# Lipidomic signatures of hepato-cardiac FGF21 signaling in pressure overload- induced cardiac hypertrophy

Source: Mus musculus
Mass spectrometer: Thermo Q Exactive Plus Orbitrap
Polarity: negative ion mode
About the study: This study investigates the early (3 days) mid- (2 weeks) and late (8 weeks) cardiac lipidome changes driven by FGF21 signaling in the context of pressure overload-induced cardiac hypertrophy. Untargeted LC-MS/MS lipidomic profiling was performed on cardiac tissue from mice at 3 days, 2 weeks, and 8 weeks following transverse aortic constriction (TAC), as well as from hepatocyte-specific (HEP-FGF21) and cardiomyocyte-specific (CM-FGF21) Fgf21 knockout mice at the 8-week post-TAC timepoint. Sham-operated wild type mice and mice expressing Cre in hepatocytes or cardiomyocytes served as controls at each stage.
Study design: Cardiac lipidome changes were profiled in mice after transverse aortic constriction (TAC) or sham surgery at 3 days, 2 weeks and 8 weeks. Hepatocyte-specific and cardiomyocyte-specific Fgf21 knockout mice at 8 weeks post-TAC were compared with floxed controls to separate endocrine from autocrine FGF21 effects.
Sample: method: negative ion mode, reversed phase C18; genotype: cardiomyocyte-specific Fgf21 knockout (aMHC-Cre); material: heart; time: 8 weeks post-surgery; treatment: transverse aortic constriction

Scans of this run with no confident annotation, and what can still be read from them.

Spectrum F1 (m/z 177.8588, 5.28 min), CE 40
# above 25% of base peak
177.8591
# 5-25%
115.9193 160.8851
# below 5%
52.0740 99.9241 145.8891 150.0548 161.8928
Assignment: Reads as inorganic or metal-containing ion.

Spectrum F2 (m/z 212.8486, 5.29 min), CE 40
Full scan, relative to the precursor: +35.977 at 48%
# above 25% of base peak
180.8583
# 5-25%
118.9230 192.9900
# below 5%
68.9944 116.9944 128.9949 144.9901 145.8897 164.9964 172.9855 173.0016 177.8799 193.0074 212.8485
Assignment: Reads as inorganic or metal-containing ion.

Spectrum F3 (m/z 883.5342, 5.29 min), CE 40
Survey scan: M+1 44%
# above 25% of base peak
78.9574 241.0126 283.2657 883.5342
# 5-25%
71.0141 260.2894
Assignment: Best ion formula, uncertain: C47H80O13P-.

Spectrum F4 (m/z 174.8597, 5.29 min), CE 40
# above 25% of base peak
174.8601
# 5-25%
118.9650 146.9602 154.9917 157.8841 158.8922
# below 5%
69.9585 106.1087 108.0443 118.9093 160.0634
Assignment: Reads as inorganic or metal-containing ion.

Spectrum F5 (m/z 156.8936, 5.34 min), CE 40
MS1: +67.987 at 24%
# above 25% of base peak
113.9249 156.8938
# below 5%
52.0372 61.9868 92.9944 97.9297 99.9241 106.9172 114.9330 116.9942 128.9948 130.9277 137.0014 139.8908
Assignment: Reads as inorganic or metal-containing ion.

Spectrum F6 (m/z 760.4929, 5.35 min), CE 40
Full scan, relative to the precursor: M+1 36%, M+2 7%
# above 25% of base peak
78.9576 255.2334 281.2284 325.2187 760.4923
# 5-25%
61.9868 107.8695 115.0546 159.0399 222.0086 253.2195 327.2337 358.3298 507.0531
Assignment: Composition C43H71NO8P-; not identified further. This scan alone may not settle the call.

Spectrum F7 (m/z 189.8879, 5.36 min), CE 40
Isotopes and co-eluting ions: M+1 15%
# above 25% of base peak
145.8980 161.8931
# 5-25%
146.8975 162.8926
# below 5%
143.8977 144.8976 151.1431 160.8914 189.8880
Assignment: Reads as inorganic or metal-containing ion.

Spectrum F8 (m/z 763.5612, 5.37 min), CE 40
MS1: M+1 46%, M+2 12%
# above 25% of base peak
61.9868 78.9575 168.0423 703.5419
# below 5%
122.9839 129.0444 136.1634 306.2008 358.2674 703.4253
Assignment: Best ion formula, uncertain: C40H80N2O9P-. Some main peaks are unassigned, so the spectrum may be mixed.
